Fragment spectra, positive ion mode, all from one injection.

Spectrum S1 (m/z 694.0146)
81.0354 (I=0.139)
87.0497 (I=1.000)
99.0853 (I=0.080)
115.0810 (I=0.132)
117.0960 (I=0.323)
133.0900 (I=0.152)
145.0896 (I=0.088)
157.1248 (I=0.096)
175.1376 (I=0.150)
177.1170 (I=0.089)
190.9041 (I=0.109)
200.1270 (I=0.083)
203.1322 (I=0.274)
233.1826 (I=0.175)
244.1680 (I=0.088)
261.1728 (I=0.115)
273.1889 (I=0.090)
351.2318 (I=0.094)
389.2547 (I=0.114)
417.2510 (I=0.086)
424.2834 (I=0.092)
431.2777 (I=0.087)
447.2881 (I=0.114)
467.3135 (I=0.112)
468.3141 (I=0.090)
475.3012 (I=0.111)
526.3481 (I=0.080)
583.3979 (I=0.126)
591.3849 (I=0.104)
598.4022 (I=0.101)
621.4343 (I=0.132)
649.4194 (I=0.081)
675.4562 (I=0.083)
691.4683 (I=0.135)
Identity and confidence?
Unassigned. RT = 9.4 min

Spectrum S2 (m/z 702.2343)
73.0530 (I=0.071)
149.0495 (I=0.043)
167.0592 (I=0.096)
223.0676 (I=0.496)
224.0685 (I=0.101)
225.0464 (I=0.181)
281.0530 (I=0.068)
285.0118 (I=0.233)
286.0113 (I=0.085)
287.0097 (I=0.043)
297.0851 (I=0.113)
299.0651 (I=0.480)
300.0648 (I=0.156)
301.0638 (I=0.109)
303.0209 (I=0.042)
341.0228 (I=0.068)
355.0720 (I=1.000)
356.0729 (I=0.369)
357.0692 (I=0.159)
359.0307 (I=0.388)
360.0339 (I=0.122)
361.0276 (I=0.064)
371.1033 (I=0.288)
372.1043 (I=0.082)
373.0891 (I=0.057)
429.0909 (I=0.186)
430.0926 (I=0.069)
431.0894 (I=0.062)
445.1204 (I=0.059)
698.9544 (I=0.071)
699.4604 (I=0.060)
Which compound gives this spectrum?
Likely siloxane background ion. Estimated probability 0.95. RT = 9.5 min

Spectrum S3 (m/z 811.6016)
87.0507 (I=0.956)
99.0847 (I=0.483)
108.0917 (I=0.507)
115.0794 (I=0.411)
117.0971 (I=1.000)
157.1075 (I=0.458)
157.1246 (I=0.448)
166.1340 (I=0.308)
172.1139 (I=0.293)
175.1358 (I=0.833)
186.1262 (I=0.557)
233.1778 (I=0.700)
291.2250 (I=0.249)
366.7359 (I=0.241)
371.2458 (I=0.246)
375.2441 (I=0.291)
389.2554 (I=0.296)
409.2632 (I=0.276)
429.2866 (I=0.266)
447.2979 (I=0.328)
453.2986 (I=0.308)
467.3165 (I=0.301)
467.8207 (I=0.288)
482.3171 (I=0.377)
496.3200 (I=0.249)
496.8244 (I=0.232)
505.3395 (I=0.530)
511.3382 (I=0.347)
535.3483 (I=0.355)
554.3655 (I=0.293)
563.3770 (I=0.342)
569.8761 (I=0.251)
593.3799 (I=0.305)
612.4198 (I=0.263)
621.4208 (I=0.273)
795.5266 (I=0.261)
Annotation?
Not annotated. RT = 9.9 min

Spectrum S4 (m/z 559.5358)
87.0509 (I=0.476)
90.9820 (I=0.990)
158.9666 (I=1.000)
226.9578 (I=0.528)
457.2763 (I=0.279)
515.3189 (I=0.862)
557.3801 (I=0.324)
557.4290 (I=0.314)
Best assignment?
Likely inorganic or metal-containing ion. Estimated probability 0.80. RT = 11.6 min

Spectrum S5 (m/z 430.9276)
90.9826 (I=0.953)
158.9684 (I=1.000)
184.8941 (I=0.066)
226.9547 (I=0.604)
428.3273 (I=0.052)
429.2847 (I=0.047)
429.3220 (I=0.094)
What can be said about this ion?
Likely inorganic or metal-containing ion. Estimated probability 0.80. RT = 12.2 min

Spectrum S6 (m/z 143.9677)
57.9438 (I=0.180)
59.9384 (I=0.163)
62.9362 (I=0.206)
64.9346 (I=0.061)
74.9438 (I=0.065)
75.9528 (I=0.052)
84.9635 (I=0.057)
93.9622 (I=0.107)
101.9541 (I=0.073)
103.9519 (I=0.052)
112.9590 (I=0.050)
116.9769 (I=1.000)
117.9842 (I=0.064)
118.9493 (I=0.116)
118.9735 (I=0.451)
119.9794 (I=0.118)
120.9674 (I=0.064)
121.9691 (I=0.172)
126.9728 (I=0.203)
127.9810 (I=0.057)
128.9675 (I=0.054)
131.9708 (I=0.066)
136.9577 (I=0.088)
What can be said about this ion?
Likely inorganic or metal-containing ion. Estimated probability 0.80. RT = 12.4 min

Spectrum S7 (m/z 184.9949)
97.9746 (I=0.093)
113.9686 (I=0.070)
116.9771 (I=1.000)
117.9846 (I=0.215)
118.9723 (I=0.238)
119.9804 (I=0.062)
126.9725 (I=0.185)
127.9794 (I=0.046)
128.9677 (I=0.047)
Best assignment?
Likely inorganic or metal-containing ion. Estimated probability 0.80. RT = 12.4 min

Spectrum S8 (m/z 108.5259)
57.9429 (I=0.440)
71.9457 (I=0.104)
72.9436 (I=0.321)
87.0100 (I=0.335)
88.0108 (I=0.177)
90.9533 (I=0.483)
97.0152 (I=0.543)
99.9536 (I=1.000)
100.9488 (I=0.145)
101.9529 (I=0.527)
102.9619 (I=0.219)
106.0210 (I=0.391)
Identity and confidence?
Likely inorganic or metal-containing ion. Estimated probability 0.80. RT = 12.4 min

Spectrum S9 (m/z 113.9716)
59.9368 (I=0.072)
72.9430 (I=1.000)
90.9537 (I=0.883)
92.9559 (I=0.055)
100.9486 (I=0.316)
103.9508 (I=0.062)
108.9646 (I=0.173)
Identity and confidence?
Likely inorganic or metal-containing ion. Estimated probability 0.80. RT = 12.5 min

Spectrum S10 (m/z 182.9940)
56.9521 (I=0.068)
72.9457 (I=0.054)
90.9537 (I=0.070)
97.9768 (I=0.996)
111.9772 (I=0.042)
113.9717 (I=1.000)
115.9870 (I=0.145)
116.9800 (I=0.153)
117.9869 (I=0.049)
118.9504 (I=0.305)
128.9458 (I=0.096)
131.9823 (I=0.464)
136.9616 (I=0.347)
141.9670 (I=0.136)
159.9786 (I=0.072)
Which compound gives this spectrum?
Likely inorganic or metal-containing ion. Estimated probability 0.80. RT = 12.5 min

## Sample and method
MS platform: impact
Study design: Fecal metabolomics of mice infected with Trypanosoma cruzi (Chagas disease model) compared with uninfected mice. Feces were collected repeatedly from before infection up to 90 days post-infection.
Method: LC-MS C18 positive ESI, maXis Impact
Run type: blank
